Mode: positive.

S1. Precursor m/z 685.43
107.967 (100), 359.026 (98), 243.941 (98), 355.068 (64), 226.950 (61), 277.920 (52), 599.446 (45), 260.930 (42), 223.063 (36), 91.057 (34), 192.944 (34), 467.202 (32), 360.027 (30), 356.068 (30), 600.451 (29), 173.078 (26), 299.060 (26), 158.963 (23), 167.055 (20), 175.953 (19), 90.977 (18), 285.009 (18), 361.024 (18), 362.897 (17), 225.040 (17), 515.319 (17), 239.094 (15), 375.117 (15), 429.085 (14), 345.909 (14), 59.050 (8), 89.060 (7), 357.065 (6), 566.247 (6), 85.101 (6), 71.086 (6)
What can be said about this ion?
By mass alone: 89.060 C4H9O2+, 85.101 C6H13+, 71.086 C5H11+, 59.050 C3H7O+. It comes off at 19.6 min.

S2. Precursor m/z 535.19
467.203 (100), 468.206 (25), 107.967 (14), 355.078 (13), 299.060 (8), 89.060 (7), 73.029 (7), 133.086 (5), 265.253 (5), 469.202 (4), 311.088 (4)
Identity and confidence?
By mass alone: 89.060 C4H9O2+, 73.029 C3H5O2+. It comes off at 19.6 min.

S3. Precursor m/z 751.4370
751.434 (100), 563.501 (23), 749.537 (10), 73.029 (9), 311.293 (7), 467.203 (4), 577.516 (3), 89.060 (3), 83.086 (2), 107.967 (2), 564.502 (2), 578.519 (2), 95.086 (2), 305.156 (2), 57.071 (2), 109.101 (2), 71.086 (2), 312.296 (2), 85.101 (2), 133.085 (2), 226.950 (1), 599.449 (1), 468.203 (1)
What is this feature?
By mass alone: 109.101 C8H13+, 95.086 C7H11+, 89.060 C4H9O2+, 85.101 C6H13+, 83.086 C6H11+, 73.029 C3H5O2+, 71.086 C5H11+, 57.071 C4H9+. It comes off at 19.6 min.

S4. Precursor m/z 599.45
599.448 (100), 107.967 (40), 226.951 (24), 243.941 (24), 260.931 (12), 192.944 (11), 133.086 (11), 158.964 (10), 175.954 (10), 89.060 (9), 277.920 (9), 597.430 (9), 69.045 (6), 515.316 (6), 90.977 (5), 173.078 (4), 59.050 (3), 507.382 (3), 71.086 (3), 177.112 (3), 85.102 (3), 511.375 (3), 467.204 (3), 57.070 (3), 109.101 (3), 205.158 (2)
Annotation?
By mass alone: 109.101 C8H13+, 89.060 C4H9O2+, 85.102 C6H13+, 71.086 C5H11+, 69.045 C3H5N2+, 59.050 C3H7O+, 57.070 C4H9+. It comes off at 19.7 min.

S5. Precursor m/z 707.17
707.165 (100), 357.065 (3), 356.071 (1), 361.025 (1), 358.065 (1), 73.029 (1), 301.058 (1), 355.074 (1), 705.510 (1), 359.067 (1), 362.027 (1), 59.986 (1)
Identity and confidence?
By mass alone: 73.029 C3H5O2+. It comes off at 19.7 min.

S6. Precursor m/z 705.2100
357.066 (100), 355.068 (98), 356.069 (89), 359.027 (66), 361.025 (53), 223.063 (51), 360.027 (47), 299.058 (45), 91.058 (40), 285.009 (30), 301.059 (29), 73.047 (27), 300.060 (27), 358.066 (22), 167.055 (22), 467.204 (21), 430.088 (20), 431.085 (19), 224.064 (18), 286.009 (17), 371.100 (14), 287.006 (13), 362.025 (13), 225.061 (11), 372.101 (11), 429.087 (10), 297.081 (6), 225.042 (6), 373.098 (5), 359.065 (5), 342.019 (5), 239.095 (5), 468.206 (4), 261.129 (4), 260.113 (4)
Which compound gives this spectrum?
No annotation. It comes off at 19.7 min.

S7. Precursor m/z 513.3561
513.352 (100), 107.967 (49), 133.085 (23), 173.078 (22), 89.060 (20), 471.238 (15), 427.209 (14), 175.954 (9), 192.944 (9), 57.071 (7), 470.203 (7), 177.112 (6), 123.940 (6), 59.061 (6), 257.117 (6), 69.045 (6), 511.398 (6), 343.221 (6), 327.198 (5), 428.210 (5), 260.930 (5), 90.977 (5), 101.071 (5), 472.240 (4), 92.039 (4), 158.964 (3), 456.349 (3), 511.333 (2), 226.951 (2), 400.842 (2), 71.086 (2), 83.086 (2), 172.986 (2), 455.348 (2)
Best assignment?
By mass alone: 101.071 C4H9N2O+, 89.060 C4H9O2+, 69.045 C3H5N2+, 59.061 C2H7N2+, 57.071 C4H9+. It comes off at 19.7 min.

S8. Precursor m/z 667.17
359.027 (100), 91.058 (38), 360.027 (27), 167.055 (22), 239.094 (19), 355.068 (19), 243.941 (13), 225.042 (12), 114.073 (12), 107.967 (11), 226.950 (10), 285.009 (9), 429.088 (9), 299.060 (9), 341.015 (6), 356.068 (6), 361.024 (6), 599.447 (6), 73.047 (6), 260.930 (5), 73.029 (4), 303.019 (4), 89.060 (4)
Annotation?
Reads as siloxane background ion. It comes off at 19.7 min.

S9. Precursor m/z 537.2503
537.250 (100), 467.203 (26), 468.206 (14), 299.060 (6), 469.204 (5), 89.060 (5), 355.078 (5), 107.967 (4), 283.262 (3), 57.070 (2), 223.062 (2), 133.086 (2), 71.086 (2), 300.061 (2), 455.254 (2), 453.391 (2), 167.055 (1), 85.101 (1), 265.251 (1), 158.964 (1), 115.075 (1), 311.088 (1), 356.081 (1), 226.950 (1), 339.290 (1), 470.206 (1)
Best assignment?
By mass alone: 89.060 C4H9O2+, 85.101 C6H13+, 71.086 C5H11+, 57.070 C4H9+. It comes off at 19.7 min.

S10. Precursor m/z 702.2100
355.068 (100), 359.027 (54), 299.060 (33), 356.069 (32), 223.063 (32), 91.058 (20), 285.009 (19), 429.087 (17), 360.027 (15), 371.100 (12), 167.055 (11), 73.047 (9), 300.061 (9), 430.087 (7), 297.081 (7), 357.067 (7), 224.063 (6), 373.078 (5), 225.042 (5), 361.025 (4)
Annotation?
Reads as siloxane background ion. It comes off at 19.8 min.

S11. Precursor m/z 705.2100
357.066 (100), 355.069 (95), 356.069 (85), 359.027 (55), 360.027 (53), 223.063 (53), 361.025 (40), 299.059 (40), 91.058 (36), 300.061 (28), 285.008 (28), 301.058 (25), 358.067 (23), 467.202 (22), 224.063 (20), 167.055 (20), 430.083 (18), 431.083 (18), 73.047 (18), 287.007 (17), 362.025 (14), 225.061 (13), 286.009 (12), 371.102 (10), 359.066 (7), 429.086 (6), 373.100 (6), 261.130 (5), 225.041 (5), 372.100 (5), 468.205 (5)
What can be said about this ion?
No confident match or formula. It comes off at 19.8 min.

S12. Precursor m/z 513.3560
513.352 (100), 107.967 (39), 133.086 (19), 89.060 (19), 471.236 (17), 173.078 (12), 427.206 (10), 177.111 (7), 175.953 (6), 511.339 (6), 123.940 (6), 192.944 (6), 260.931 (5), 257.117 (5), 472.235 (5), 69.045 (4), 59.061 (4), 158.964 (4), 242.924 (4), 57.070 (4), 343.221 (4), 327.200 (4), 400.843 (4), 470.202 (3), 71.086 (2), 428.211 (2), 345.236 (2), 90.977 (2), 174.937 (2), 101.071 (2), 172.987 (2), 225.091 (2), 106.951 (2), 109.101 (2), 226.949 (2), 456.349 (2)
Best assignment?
By mass alone: 89.060 C4H9O2+, 71.086 C5H11+, 69.045 C3H5N2+, 59.061 C2H7N2+, 57.070 C4H9+. It comes off at 19.8 min.

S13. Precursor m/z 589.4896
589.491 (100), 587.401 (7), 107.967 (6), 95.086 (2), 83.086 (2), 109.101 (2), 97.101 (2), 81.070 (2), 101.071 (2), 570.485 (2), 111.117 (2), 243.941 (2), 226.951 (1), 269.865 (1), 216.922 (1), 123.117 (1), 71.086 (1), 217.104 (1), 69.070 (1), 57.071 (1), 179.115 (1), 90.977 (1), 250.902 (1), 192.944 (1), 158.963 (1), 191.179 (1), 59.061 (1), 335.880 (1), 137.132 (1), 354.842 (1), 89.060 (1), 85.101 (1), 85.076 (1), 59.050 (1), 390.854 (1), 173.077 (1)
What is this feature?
By mass alone: 123.117 C9H15+, 111.117 C8H15+, 109.101 C8H13+, 101.071 C4H9N2O+, 97.101 C7H13+, 95.086 C7H11+, 89.060 C4H9O2+, 85.101 C6H13+, 85.076 C4H9N2+, 83.086 C6H11+, 81.070 C6H9+, 71.086 C5H11+, 69.070 C5H9+, 59.061 C2H7N2+, 59.050 C3H7O+, 57.071 C4H9+. It comes off at 19.9 min.

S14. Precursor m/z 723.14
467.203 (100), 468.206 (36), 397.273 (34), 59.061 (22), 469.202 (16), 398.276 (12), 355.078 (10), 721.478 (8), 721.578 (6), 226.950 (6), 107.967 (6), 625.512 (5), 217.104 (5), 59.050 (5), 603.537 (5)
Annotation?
By mass alone: 59.061 C2H7N2+, 59.050 C3H7O+. It comes off at 19.9 min.

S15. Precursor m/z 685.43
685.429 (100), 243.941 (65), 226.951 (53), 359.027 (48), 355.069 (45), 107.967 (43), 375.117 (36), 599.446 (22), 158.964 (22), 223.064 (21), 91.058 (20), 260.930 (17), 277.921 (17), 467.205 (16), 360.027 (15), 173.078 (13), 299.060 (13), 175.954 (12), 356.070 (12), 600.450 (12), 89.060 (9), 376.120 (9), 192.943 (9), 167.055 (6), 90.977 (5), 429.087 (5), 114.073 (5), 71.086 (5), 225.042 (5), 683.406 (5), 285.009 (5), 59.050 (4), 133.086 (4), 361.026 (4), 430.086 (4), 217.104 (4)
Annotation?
By mass alone: 89.060 C4H9O2+, 71.086 C5H11+, 59.050 C3H7O+. It comes off at 19.9 min.

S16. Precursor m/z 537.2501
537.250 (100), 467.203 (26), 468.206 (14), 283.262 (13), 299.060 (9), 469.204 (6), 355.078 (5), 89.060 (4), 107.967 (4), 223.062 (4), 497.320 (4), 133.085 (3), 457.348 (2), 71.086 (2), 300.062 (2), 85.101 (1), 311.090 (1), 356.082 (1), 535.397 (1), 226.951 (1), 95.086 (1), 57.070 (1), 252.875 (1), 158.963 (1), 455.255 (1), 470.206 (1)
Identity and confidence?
By mass alone: 95.086 C7H11+, 89.060 C4H9O2+, 85.101 C6H13+, 71.086 C5H11+, 57.070 C4H9+. It comes off at 19.9 min.

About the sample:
Source: Nostoc punctiforme
MS platform: Q Exactive
Preparation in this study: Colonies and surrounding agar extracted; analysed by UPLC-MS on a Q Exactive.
Sample: strain: ATCC 29133 (PCC 73102); extract: colony and surrounding agar; genotype: wild type
Data set: Nostoc punctiforme ATCC 29133
